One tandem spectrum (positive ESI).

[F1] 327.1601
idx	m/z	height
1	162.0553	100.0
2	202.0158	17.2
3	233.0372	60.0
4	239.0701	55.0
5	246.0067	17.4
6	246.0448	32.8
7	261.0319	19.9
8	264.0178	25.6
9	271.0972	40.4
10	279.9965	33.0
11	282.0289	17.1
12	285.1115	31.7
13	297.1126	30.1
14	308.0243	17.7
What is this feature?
Precursor loses C4H8 to 271.0972. RT = 98 s

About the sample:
Sample origin: Mus musculus
Instrument: maXis
This injection: treatment: Salmonella infection; extract: 50% methanol; sex: male; method: C18 reverse phase, positive ESI, Bruker maXis Impact; time: day 10; health: healthy; material: feces
Study: SEED - Mouse Fecal Samples
MassIVE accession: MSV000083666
